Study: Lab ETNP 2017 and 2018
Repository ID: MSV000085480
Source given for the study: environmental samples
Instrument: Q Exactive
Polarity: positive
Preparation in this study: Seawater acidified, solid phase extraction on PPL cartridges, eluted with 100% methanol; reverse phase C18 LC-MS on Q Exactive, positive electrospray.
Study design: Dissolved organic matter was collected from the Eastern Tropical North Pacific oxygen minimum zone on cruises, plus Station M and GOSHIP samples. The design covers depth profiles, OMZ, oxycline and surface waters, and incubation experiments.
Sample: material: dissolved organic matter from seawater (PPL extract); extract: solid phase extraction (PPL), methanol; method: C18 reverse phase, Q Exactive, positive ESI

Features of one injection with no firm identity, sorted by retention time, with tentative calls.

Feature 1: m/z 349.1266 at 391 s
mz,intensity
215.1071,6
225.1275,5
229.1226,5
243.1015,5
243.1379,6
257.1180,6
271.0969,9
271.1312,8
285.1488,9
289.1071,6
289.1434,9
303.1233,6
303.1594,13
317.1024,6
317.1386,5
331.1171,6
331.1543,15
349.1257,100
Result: Precursor loses H2O to 331.1171.

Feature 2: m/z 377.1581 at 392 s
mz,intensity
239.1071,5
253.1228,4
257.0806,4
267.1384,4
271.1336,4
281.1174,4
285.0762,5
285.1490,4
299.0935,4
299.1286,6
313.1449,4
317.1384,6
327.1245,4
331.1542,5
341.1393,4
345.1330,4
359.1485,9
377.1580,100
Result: Best ion formula, uncertain: C20H25O7+.
Annotated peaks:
239.1071 C16H15O2+
253.1228 C17H17O2+
257.0806 C15H13O4+
267.1384 C18H19O2+
271.1336 C17H19O3+
281.1174 C18H17O3+ (C2H8O4 lost)
285.1490 C18H21O3+ (C2H4O4 lost)
299.1286 C18H19O4+ (C2H6O3 lost)
317.1384 C18H21O5+ (C2H4O2 lost)
331.1542 C19H23O5+ (CH2O2 lost)
341.1393 C20H21O5+ (2 H2O lost)
345.1330 C19H21O6+ (CH4O lost)
359.1485 C20H23O6+ (H2O lost)
377.1580 C20H25O7+ (precursor)

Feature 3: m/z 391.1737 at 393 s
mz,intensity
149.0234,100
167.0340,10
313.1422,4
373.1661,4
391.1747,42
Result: Best ion formula, uncertain: C21H27O7+. A better scan would help confirm this.
Candidates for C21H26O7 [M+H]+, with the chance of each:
Salvinorin B, COC(=O)C1CC(O)C(=O)C2C1(C)CCC1C(=O)OC(c3ccoc3)CC12C 0.15
other 0.85
Annotated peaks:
149.0234 C8H5O3+
167.0340 C8H7O4+
391.1747 C21H27O7+ (precursor)

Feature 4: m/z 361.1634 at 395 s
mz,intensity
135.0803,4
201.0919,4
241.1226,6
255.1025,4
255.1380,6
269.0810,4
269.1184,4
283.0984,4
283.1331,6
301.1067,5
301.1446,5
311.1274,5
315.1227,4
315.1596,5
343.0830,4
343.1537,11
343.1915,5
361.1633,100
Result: Best ion formula, uncertain: C20H25O6+. A better scan would help confirm this.
Annotated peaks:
135.0803 C9H11O+
201.0919 C13H13O2+
241.1226 C16H17O2+
255.1025 C16H15O3+
255.1380 C17H19O2+
283.1331 C18H19O3+ (C2H6O3 lost)
301.1067 C17H17O5+ (C3H8O lost)
301.1446 C18H21O4+ (C2H4O2 lost)
311.1274 C19H19O4+ (CH6O2 lost)
315.1227 C18H19O5+ (C2H6O lost)
315.1596 C19H23O4+ (CH2O2 lost)
343.1537 C20H23O5+ (H2O lost)
361.1633 C20H25O6+ (precursor)

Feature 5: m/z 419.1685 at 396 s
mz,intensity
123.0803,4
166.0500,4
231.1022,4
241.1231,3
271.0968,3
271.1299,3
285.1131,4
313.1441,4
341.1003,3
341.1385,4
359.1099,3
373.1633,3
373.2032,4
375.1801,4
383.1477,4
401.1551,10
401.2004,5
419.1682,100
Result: Best ion formula, uncertain: C22H27O8+. A better scan would help confirm this.
Annotated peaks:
123.0803 C8H11O+
231.1022 C14H15O3+
241.1231 C16H17O2+
271.0968 C16H15O4+
285.1131 C17H17O4+
313.1441 C19H21O4+
341.1385 C20H21O5+ (C2H6O3 lost)
375.1801 C21H27O6+ (CO2 lost)
383.1477 C22H23O6+ (2 H2O lost)
419.1682 C22H27O8+ (precursor)

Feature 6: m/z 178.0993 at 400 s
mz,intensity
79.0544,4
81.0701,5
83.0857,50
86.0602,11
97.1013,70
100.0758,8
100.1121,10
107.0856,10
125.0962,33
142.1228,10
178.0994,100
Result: Tentatively 8-chlorooctanamide, NC(=O)CCCCCCCCl (C8H16ClNO, [M+H]+).
Candidates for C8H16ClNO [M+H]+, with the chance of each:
8-chlorooctanamide, NC(=O)CCCCCCCCl 0.64
other 0.36
Annotated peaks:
79.0544 C6H7+ (C2H10ClNO lost)
81.0701 C6H9+ (C2H8ClNO lost)
83.0857 C6H11+ (C2H6ClNO lost)
86.0602 C4H8NO+ (C4H9Cl lost)
97.1013 C7H13+ (CH4ClNO lost)
100.0758 C5H10NO+ (C3H7Cl lost)
100.1121 C6H14N+ (C2H3ClO lost)
142.1228 C8H16NO+ (HCl lost)
178.0994 C8H17ClNO+ (precursor)

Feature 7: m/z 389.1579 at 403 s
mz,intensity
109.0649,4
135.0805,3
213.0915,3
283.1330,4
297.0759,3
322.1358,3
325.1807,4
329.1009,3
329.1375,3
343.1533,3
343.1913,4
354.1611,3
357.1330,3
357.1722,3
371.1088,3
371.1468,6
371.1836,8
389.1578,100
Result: Best ion formula, uncertain: C21H25O7+. A better scan would help confirm this.
Annotated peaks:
109.0649 C7H9O+
135.0805 C9H11O+
213.0915 C14H13O2+
283.1330 C18H19O3+
329.1009 C18H17O6+ (C3H8O lost)
329.1375 C19H21O5+ (C2H4O2 lost)
343.1533 C20H23O5+ (CH2O2 lost)
357.1330 C20H21O6+ (CH4O lost)
389.1578 C21H25O7+ (precursor)

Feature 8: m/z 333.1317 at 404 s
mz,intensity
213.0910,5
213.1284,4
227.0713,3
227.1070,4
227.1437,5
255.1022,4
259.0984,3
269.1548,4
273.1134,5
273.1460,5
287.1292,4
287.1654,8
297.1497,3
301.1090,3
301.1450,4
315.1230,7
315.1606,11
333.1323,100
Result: Composition C18H21O6+; not identified further. Possibly formed in the source.

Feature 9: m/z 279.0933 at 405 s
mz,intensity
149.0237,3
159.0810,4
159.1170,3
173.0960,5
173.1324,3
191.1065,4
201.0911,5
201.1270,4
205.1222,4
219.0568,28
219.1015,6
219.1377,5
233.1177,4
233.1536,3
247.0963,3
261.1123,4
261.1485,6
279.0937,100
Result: Best ion formula, uncertain: C18H16OP+. A better scan would help confirm this.

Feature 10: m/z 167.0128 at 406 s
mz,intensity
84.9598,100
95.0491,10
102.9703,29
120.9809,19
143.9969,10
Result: Reads as inorganic or metal-containing ion.

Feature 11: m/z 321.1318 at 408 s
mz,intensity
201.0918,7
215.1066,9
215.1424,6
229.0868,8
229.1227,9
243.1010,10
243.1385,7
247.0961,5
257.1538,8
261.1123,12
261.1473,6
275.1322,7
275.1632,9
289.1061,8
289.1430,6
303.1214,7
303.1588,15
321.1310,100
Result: Precursor loses H2O to 303.1214, CH4O to 289.1061.

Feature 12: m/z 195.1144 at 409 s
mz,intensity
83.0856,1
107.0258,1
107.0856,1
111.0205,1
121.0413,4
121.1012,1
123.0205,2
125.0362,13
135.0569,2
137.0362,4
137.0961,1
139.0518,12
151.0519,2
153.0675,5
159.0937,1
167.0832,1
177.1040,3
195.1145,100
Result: [M+H]+ of C8H19O3P; a weak lead is Octylphosphonic acid, CCCCCCCCP(=O)(O)O or something close to it.
Candidates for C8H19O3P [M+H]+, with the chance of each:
Octylphosphonic acid, CCCCCCCCP(=O)(O)O 0.36
other 0.64
Annotated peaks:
83.0856 C6H11+
107.0856 C8H11+ (H9O3P lost)
111.0205 C2H8O3P+ (C6H12 lost)
123.0205 C3H8O3P+ (C5H12 lost)
125.0362 C3H10O3P+ (C5H10 lost)
137.0362 C4H10O3P+ (C4H10 lost)
139.0518 C4H12O3P+ (C4H8 lost)
151.0519 C5H12O3P+ (C3H8 lost)
153.0675 C5H14O3P+ (C3H6 lost)
167.0832 C6H16O3P+ (C2H4 lost)
195.1145 C8H20O3P+ (precursor)

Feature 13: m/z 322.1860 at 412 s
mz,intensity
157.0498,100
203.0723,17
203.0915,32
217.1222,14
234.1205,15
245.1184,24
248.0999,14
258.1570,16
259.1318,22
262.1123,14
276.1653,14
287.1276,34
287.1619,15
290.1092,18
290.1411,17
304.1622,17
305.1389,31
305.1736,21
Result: Best ion formula, uncertain: C14H28NO7+. A better scan would help confirm this.

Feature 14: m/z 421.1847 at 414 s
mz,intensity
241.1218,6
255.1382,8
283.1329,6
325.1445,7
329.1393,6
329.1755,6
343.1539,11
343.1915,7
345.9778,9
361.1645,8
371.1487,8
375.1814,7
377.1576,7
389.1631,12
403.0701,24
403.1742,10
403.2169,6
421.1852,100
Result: Ion C22H29O8+, likely [M+H]+ of C22H28O8; structure open. A better scan would help confirm this.
Annotated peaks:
241.1218 C16H17O2+
255.1382 C17H19O2+
283.1329 C18H19O3+
325.1445 C20H21O4+ (C2H8O4 lost)
329.1393 C19H21O5+ (C3H8O3 lost)
329.1755 C20H25O4+ (C2H4O4 lost)
343.1539 C20H23O5+ (C2H6O3 lost)
343.1915 C21H27O4+ (CH2O4 lost)
361.1645 C20H25O6+ (C2H4O2 lost)
371.1487 C21H23O6+ (CH6O2 lost)
375.1814 C21H27O6+ (CH2O2 lost)
403.1742 C22H27O7+ (H2O lost)
421.1852 C22H29O8+ (precursor)

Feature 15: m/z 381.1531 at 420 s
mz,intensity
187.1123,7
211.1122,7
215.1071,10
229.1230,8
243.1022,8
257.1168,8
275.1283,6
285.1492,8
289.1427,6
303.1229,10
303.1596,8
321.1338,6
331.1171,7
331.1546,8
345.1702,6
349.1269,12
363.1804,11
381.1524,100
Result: Ion C19H25O8+, likely [M+H]+ of C19H24O8; structure open. A better scan would help confirm this.
Annotated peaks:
187.1123 C13H15O+
211.1122 C15H15O+
215.1071 C14H15O2+
229.1230 C15H17O2+
243.1022 C15H15O3+
257.1168 C16H17O3+
275.1283 C16H19O4+
285.1492 C18H21O3+ (CH4O5 lost)
289.1427 C17H21O4+ (C2H4O4 lost)
303.1229 C17H19O5+ (C2H6O3 lost)
303.1596 C18H23O4+ (CH2O4 lost)
321.1338 C17H21O6+ (C2H4O2 lost)
331.1171 C18H19O6+ (CH6O2 lost)
381.1524 C19H25O8+ (precursor)
